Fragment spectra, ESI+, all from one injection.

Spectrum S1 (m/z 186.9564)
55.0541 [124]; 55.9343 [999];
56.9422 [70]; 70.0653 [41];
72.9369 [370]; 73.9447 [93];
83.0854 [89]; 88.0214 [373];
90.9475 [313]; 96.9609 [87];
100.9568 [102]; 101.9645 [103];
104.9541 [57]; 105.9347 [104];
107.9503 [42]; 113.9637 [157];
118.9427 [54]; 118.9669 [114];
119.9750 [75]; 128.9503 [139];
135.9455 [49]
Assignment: Likely inorganic or metal-containing ion. RT 8.5 min.

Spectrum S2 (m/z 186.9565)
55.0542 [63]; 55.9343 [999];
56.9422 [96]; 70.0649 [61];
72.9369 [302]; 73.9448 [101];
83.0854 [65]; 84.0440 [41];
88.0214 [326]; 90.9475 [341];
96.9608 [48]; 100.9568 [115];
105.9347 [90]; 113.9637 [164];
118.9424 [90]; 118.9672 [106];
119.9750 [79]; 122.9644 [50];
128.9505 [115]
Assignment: Likely inorganic or metal-containing ion. RT 8.3 min.

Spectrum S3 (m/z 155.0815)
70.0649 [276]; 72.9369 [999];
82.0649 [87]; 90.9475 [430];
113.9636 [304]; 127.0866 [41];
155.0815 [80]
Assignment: Composition C7H11N2O2+; not identified further. Much of the strong signal is not assigned to this ion. RT 8.5 min.

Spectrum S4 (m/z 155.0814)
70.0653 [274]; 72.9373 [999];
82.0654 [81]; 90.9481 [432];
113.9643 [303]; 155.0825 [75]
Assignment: Ion formula probably C7H11N2O2+. Much of the strong signal is not assigned to this ion. RT 8.6 min.

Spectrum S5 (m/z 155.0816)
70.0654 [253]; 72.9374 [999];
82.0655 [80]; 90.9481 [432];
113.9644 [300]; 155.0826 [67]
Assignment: Composition C7H11N2O2+; not identified further. Much of the strong signal is not assigned to this ion. RT 8.2 min.

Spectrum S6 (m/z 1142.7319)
121.1012 [22] [C9H13+]; 126.9661 [28];
126.9754 [32]; 132.0559 [20] [C7H6N3+];
176.0852 [20]; 233.8736 [22];
243.7266 [20]; 369.3230 [46];
386.3536 [426]; 401.3323 [23];
501.5924 [27]; 546.3988 [23];
760.5818 [68] [C44H78N3O7+]; 852.5698 [27];
994.7942 [26]; 1020.7170 [49];
1038.7236 [87]; 1062.7190 [65] [C58H100N3O14+];
1080.7302 [162] [C58H102N3O15+]; 1098.7378 [410] [C58H104N3O16+];
1124.7242 [117]; 1142.7299 [999] [precursor]
Assignment: [M+H]+ of C59H103N3O18; a weak lead is Niphimycin, CNC(=N)NCCCC=CCCCC(C)CC(C)C1OC(=O)C(C)C(O)C=CC(C)C(O)CC(O)C(C)C(O)CCC(C)C(O)CC2(O)OC(CC(OC(=O)CC(=O)O)CC(O)CC(O)C(C)C(O)C=CC=CC1C)CC(O)C2O or something close to it. Class: Macrolides and analogues. RT 8.2 min.
Structure candidates for C59H103N3O18 [M+H]+, most likely first: Niphimycin, CNC(=N)NCCCC=CCCCC(C)CC(C)C1OC(=O)C(C)C(O)C=CC(C)C(O)CC(O)C(C)C(O)CCC(C)C(O)CC2(O)OC(CC(OC(=O)CC(=O)O)CC(O)CC(O)C(C)C(O)C=CC=CC1C)CC(O)C2O, p=24%; Scopafungin, CC(CCCC=CCCCN(C)C(=N)N)CC(C)C1OC(=O)C(C)C(O)C=CC(C)C(O)C(C)C(O)C(C)C(O)CCCC(O)CC2(O)OC(CC(OC(=O)CC(=O)O)CC(O)CC(O)C(C)C(O)C=CC=CC1C)CC(O)C2O, p=19%; niphimycin C, CN=C(N)NCCCC=CCCCC(C)CC(C)C1OC(=O)C(C)C(O)C=CC(C)C(O)CC(O)C(C)C(O)CCC(C)C(O)CC2(O)OC(CC(O)CC(OC(=O)CC(=O)O)CC(O)C(C)C(O)C=CC=CC1C)CC(O)C2O, p=13%; not listed, p=44%

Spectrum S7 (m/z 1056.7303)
138.8268 [172]; 161.9036 [175];
386.3535 [671]; 387.3548 [462];
1021.7110 [433]; 1039.7250 [999] [C56H101N3O14+•]
Assignment: Ion formula probably C56H102N3O15+. RT 8.4 min.

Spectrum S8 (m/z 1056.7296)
182.0044 [19]; 188.1152 [22];
330.7010 [24]; 369.3277 [32];
386.3530 [139] [C25H44N3+]; 1020.7001 [54];
1038.7179 [203] [C56H100N3O14+]; 1056.7290 [999] [precursor]
Assignment: [M+H]+ of C56H101N3O15; a weak lead is Amycin B, CNC(=N)NCCCC=CCCCC(C)CC(C)C1OC(=O)C(C)C(O)C=CC(C)C(O)CC(O)C(C)C(O)CCC(C)C(O)CC2(O)OC(CC(O)CC(O)CC(O)C(C)C(O)C=CC=CC1C)CC(O)C2O or something close to it. RT 8.4 min.
Structure candidates for C56H101N3O15 [M+H]+, most likely first: Amycin B, CNC(=N)NCCCC=CCCCC(C)CC(C)C1OC(=O)C(C)C(O)C=CC(C)C(O)CC(O)C(C)C(O)CCC(C)C(O)CC2(O)OC(CC(O)CC(O)CC(O)C(C)C(O)C=CC=CC1C)CC(O)C2O, p=31%; CN=C(N)NCCCC=CCCCC(C)CC(C)C1OC(=O)C(C)C(O)C=CC(C)C(O)C(C)C(O)C(C)C(O)CCCC(O)CC2(O)OC(CC(O)CC(O)CC(O)C(C)C(O)C=CC=CC1C)CC(O)C2O, p=14%; not listed, p=55%

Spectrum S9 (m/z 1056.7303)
105.9488 [8]; 121.1008 [10] [C9H13+];
369.3257 [25] [C25H41N2+]; 386.3531 [172] [C25H44N3+];
664.4924 [16]; 760.5865 [26];
791.6281 [19] [C47H85NO8+•]; 875.1434 [17];
1020.7045 [55]; 1038.7191 [162] [C56H100N3O14+];
1056.7288 [999] [precursor]
Assignment: [M+H]+ of C56H101N3O15; a weak lead is Amycin B, CNC(=N)NCCCC=CCCCC(C)CC(C)C1OC(=O)C(C)C(O)C=CC(C)C(O)CC(O)C(C)C(O)CCC(C)C(O)CC2(O)OC(CC(O)CC(O)CC(O)C(C)C(O)C=CC=CC1C)CC(O)C2O or something close to it. RT 8.5 min.
Structure candidates for C56H101N3O15 [M+H]+, most likely first: Amycin B, CNC(=N)NCCCC=CCCCC(C)CC(C)C1OC(=O)C(C)C(O)C=CC(C)C(O)CC(O)C(C)C(O)CCC(C)C(O)CC2(O)OC(CC(O)CC(O)CC(O)C(C)C(O)C=CC=CC1C)CC(O)C2O, p=31%; CN=C(N)NCCCC=CCCCC(C)CC(C)C1OC(=O)C(C)C(O)C=CC(C)C(O)C(C)C(O)C(C)C(O)CCCC(O)CC2(O)OC(CC(O)CC(O)CC(O)C(C)C(O)C=CC=CC1C)CC(O)C2O, p=14%; not listed, p=55%

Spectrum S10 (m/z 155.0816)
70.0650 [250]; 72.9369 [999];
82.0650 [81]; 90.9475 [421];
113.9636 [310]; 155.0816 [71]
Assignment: Ion formula probably C7H11N2O2+. Much of the strong signal is not assigned to this ion. RT 8.3 min.

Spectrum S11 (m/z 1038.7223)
103.0657 [14]; 193.1686 [21];
369.3248 [29] [C25H41N2+]; 386.3540 [179] [C27H46O+•];
411.0684 [24]; 435.2683 [24];
1002.6985 [121] [C56H96N3O12+]; 1020.7094 [323] [C56H98N3O13+];
1038.7207 [999] [precursor]
Assignment: Ion formula probably C56H100N3O14+. This ion alone may not settle the call. RT 8.2 min.

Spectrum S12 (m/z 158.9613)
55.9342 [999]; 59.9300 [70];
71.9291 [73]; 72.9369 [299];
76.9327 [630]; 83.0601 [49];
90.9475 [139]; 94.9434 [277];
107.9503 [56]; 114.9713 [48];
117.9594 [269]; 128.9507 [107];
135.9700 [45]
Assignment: Likely inorganic or metal-containing ion. RT 8.4 min.

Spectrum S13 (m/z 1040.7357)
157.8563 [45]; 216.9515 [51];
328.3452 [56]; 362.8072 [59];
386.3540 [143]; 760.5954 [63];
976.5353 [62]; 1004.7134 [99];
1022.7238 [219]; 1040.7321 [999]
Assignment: Losses from the precursor: H2O to 1022.7238, 2 H2O to 1004.7134. RT 8.4 min.

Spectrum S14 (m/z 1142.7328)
135.0966 [30]; 251.7240 [42];
320.9921 [40]; 356.9226 [43];
375.8809 [50]; 386.3543 [322] [C27H46O+•];
619.4976 [44]; 1038.7239 [81];
1080.7256 [192]; 1098.7411 [392] [C58H104N3O16+];
1106.7255 [58]; 1124.7266 [139];
1142.7317 [999] [precursor]
Assignment: [M+H]+ of C59H103N3O18; a weak lead is Niphimycin, CNC(=N)NCCCC=CCCCC(C)CC(C)C1OC(=O)C(C)C(O)C=CC(C)C(O)CC(O)C(C)C(O)CCC(C)C(O)CC2(O)OC(CC(OC(=O)CC(=O)O)CC(O)CC(O)C(C)C(O)C=CC=CC1C)CC(O)C2O or something close to it. Class: Macrolides and analogues. RT 8.5 min.
Structure candidates for C59H103N3O18 [M+H]+, most likely first: Niphimycin, CNC(=N)NCCCC=CCCCC(C)CC(C)C1OC(=O)C(C)C(O)C=CC(C)C(O)CC(O)C(C)C(O)CCC(C)C(O)CC2(O)OC(CC(OC(=O)CC(=O)O)CC(O)CC(O)C(C)C(O)C=CC=CC1C)CC(O)C2O, p=23%; Scopafungin, CC(CCCC=CCCCN(C)C(=N)N)CC(C)C1OC(=O)C(C)C(O)C=CC(C)C(O)C(C)C(O)C(C)C(O)CCCC(O)CC2(O)OC(CC(OC(=O)CC(=O)O)CC(O)CC(O)C(C)C(O)C=CC=CC1C)CC(O)C2O, p=19%; niphimycin C, CN=C(N)NCCCC=CCCCC(C)CC(C)C1OC(=O)C(C)C(O)C=CC(C)C(O)CC(O)C(C)C(O)CCC(C)C(O)CC2(O)OC(CC(O)CC(OC(=O)CC(=O)O)CC(O)C(C)C(O)C=CC=CC1C)CC(O)C2O, p=13%; not listed, p=45%

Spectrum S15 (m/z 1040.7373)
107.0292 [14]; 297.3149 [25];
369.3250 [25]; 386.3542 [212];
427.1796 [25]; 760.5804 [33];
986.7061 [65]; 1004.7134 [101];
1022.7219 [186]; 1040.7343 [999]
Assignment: Losses from the precursor: H2O to 1022.7219, 2 H2O to 1004.7134. RT 8.5 min.

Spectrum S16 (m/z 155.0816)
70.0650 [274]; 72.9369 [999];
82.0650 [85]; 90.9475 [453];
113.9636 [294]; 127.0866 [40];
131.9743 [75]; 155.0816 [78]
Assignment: Ion formula probably C7H11N2O2+. Much of the strong signal is not assigned to this ion. RT 8.3 min.

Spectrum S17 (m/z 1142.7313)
107.0855 [19] [C8H11+]; 126.9654 [28];
126.9753 [24]; 200.9253 [21];
244.7834 [22]; 369.3265 [51] [C25H41N2+];
386.3531 [273] [C25H44N3+]; 760.5823 [34] [C44H78N3O7+];
1020.7042 [39]; 1038.7202 [52] [C56H100N3O14+];
1062.7150 [59] [C55H102N2O17+•]; 1080.7281 [191] [C58H102N3O15+];
1098.7375 [426] [C58H104N3O16+]; 1106.7063 [41] [C59H100N3O16+];
1124.7164 [161] [C59H102N3O17+]; 1142.7277 [999] [precursor]
Assignment: [M+H]+ of C59H103N3O18; a weak lead is Niphimycin, CNC(=N)NCCCC=CCCCC(C)CC(C)C1OC(=O)C(C)C(O)C=CC(C)C(O)CC(O)C(C)C(O)CCC(C)C(O)CC2(O)OC(CC(OC(=O)CC(=O)O)CC(O)CC(O)C(C)C(O)C=CC=CC1C)CC(O)C2O or something close to it. Class: Macrolides and analogues. RT 8.6 min.
Structure candidates for C59H103N3O18 [M+H]+, most likely first: Niphimycin, CNC(=N)NCCCC=CCCCC(C)CC(C)C1OC(=O)C(C)C(O)C=CC(C)C(O)CC(O)C(C)C(O)CCC(C)C(O)CC2(O)OC(CC(OC(=O)CC(=O)O)CC(O)CC(O)C(C)C(O)C=CC=CC1C)CC(O)C2O, p=24%; Scopafungin, CC(CCCC=CCCCN(C)C(=N)N)CC(C)C1OC(=O)C(C)C(O)C=CC(C)C(O)C(C)C(O)C(C)C(O)CCCC(O)CC2(O)OC(CC(OC(=O)CC(=O)O)CC(O)CC(O)C(C)C(O)C=CC=CC1C)CC(O)C2O, p=19%; niphimycin C, CN=C(N)NCCCC=CCCCC(C)CC(C)C1OC(=O)C(C)C(O)C=CC(C)C(O)CC(O)C(C)C(O)CCC(C)C(O)CC2(O)OC(CC(O)CC(OC(=O)CC(=O)O)CC(O)C(C)C(O)C=CC=CC1C)CC(O)C2O, p=13%; not listed, p=44%

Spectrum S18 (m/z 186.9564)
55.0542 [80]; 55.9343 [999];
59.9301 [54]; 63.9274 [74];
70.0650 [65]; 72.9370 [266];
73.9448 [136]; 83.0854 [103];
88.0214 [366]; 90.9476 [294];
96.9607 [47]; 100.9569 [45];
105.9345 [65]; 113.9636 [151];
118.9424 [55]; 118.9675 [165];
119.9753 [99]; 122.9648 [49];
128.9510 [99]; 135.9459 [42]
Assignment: Likely inorganic or metal-containing ion. RT 8.4 min.

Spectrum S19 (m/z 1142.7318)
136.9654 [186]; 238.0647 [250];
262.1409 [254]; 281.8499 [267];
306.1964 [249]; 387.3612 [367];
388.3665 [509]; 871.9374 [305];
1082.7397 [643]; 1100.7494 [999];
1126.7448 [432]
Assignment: Ion C59H104N3O18+, likely [M+H]+ of C59H103N3O18; structure open. RT 8.5 min.

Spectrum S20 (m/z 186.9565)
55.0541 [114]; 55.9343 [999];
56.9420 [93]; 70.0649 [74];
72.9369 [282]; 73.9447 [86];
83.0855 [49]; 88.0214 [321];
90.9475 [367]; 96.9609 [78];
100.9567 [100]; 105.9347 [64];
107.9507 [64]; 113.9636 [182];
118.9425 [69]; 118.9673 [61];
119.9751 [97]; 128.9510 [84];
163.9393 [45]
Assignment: Likely inorganic or metal-containing ion. RT 8.2 min.

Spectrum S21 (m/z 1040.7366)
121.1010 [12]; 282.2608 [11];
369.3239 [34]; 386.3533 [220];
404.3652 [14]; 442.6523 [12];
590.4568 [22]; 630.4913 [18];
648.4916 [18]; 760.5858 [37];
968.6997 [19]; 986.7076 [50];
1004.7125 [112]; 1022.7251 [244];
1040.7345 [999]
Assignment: Losses from the precursor: H2O to 1022.7251, 2 H2O to 1004.7125. By mass alone: 121.1010 C9H13+. RT 8.5 min.

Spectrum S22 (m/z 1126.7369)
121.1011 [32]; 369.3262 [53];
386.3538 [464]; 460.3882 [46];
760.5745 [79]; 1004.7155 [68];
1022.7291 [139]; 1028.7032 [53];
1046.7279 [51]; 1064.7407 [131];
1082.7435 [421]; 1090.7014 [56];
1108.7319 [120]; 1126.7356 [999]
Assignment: Losses from the precursor: CO2 to 1082.7435. By mass alone: 121.1011 C9H13+. RT 8.3 min.

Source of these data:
Species: Amycolatopsis japonicum
Instrument: Orbitrap ID-X
Study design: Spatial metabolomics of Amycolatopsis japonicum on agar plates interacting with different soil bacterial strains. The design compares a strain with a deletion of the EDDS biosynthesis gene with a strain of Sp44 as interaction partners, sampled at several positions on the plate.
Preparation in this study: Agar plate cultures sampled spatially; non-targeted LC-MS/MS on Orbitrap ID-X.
Setting: agar plate
Study: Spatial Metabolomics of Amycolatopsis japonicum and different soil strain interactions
